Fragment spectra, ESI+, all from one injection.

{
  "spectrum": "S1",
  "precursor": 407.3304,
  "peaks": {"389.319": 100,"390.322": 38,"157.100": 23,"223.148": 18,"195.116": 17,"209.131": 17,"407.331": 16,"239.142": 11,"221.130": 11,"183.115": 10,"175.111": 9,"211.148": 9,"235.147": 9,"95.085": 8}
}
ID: Ion formula probably C29H43O+. Likely class: Steroids and steroid derivatives. Confidence 0.78. It comes off at 12.0 min.
Fragment ions: 407.331 precursor; 389.319 C29H41+ loss of H2O; 235.147 C18H19+ loss of C11H24O; 223.148 C17H19+ loss of C12H24O; 211.148 C16H19+ loss of C13H24O; 195.116 C15H15+; 175.111 C12H15O+; 157.100 C12H13+; 95.085 C7H11+

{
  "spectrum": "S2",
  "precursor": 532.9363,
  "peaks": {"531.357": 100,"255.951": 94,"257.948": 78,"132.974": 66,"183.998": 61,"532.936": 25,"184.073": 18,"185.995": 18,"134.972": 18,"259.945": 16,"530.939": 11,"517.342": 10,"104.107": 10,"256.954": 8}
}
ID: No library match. Formula: undetermined. Low-mass fragments fit 104.107 C5H14NO+. It comes off at 12.5 min.

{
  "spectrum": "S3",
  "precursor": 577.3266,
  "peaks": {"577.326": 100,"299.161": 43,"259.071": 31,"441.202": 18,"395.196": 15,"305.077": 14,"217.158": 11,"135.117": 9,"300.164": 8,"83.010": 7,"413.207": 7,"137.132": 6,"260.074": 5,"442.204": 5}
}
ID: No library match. Formula: undetermined. Low-mass fragments fit 137.132 C10H17+. It comes off at 12.5 min.

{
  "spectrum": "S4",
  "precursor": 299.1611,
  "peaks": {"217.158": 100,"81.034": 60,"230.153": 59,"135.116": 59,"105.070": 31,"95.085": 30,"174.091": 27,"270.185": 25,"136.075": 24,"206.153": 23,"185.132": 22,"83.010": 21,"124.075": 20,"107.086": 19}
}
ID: Ion formula probably C17H24NaO3+. Confidence 0.58. It comes off at 12.7 min.
Chance of each structure for C17H24O3 [M+Na]+: C=C1CCC=C(C)C(=O)C(OC(C)=O)C2C1CC2(C)C 0.20; not listed 0.80
Fragment ions: 217.158 C15H21O+ loss of C2H3NaO2; 185.132 C14H17+ loss of C3H7NaO3; 107.086 C8H11+ loss of C9H13NaO3; 105.070 C8H9+ loss of C9H15NaO3; 95.085 C7H11+; 83.010 C2H4NaO2+; 81.034 C5H5O+

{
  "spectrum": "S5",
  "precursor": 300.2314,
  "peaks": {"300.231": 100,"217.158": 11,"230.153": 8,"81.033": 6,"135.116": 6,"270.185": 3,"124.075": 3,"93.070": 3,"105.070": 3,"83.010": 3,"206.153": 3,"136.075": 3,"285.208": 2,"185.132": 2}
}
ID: Ion formula probably C20H30NO+. Confidence 0.83. It comes off at 12.8 min.
Chance of each structure: 17beta-Hydroxy-4,17-dimethyl-4-azaandrost-5-en-3-one, CN1C(=O)CCC2(C)C1=CCC1C2CCC2(C)C1CCC2(C)O as [M+H-H2O]+ 0.14; Veatchine azomethine, C=C1C2CCC3C45C=NCC(C)(CCC4)C5CCC3(C2)C1O as [M+H]+ 0.07; C=C1C2CCC3(CCC4C5(C)CCCC4(C=NC5)C3C2)C1O as [M+H]+ 0.06; Isoazitine, C=C1C2CCC3(CCC4C5(C)C=NCC4(CCC5)C3C2)C1O as [M+H]+ 0.05; not listed 0.68
Fragment ions: 300.231 precursor; 285.208 C19H27NO+•; 270.185 C18H24NO+ loss of C2H6; 230.153 C15H20NO+ loss of C5H10; 217.158 C15H21O+ loss of C5H9N; 185.132 C14H17+ loss of C6H13NO; 136.075 C8H10NO+ loss of C12H20; 124.075 C7H10NO+ loss of C13H20; 105.070 C8H9+ loss of C12H21NO; 93.070 C7H9+; 81.033 C5H5O+

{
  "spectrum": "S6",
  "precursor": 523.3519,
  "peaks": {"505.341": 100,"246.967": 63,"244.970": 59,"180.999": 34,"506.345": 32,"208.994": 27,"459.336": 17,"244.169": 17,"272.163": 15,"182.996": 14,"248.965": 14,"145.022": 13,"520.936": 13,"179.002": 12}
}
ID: Ion formula probably C32H47N2O4+. Some main peaks are unassigned, so the spectrum may be mixed. It comes off at 12.8 min.

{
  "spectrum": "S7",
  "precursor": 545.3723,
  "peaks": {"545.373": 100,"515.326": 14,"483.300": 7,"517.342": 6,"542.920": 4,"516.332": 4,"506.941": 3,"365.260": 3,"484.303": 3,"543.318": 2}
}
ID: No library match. Formula candidates: C35H49N2O3+ (score 0.14, explains 54%). Mass differences fit C2H4 to 517.342. It comes off at 13.0 min.

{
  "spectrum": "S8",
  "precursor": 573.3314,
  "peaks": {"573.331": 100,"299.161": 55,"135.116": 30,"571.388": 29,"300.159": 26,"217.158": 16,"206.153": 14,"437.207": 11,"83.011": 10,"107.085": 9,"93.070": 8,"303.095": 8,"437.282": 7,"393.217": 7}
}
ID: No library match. Formula: undetermined. Low-mass fragments fit 107.085 C8H11+, 93.070 C7H9+. It comes off at 13.1 min.

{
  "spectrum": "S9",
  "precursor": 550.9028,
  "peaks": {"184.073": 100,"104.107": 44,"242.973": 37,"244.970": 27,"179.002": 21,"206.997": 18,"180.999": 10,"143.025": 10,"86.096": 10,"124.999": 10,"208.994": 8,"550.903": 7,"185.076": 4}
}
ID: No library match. Formula: undetermined. Low-mass fragments fit 104.107 C5H14NO+, 86.096 C5H12N+. It comes off at 13.2 min.

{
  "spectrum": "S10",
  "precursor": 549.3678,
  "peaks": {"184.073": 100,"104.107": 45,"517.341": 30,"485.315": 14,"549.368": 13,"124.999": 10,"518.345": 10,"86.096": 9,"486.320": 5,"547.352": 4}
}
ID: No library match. Formula: undetermined. Mass differences fit CH4O to 517.341. Low-mass fragments fit 104.107 C5H14NO+, 86.096 C5H12N+. It comes off at 13.3 min.

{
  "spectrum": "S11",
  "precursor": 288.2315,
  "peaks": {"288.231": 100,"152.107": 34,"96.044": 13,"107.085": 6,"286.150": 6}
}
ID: Likely formula C19H29NO ([M+H]+, ion C19H30NO+). Likely class: Phenol ethers. Confidence 0.86. It comes off at 13.4 min.
Fragment ions: 288.231 precursor; 152.107 C9H14NO+ loss of C10H16; 107.085 C8H11+ loss of C11H19NO; 96.044 C5H6NO+ loss of C14H24

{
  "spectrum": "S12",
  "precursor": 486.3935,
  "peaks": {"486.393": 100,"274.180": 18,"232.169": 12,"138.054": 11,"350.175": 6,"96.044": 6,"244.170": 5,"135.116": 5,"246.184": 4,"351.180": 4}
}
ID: Ion formula probably C31H52NO3+. Confidence 0.71. It comes off at 13.4 min.
Fragment ions: 486.393 precursor; 274.180 C17H24NO2+; 246.184 C16H24NO+; 244.170 C16H22NO+; 232.169 C15H22NO+; 138.054 C7H8NO2+; 96.044 C5H6NO+

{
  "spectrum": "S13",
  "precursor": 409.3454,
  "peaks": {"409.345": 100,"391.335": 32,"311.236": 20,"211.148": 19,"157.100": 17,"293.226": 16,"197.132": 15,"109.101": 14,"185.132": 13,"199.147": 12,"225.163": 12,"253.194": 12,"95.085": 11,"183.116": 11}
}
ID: Ion formula probably C29H45O+. Likely class: Steroids and steroid derivatives. Confidence 0.81. It comes off at 13.7 min.
Fragment ions: 409.345 precursor; 391.335 C29H43+ loss of H2O; 311.236 C22H31O+ loss of C7H14; 293.226 C22H29+ loss of C7H16O; 253.194 C19H25+ loss of C10H20O; 225.163 C17H21+ loss of C12H24O; 211.148 C16H19+ loss of C13H26O; 199.147 C15H19+; 197.132 C15H17+; 185.132 C14H17+; 157.100 C12H13+; 109.101 C8H13+; 95.085 C7H11+

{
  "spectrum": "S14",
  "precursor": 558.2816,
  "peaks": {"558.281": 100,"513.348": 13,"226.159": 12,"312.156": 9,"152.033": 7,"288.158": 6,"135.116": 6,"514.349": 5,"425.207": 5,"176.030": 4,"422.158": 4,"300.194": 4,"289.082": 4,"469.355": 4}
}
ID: Ion formula probably C32H41NNaO6+. Another ion of the same compound would help confirm this. Confidence 0.77. It comes off at 13.7 min.
Fragment ions: 558.281 precursor; 422.158 C22H25NNaO6+ loss of C10H16; 312.156 C17H23NNaO3+; 300.194 C17H27NNaO2+; 288.158 C17H22NO3+; 226.159 C16H20N+; 152.033 C7H6NO3+

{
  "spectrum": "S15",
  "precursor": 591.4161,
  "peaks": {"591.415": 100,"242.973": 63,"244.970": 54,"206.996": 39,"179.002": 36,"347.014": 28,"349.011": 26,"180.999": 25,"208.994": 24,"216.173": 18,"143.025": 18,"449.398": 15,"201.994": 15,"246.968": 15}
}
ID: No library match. Formula: undetermined. It comes off at 13.8 min.

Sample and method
Organism or sample type: Dysidea (sponge)
Study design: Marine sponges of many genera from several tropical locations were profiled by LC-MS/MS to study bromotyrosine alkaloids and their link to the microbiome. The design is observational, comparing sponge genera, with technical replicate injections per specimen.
Extract: dichloromethane-methanol (1:1)
Setting: Solomon Islands
Material: frozen sponge tissue
Method: C18 reversed phase, positive ESI, Bruker ImpactII Qq-TOF
Study: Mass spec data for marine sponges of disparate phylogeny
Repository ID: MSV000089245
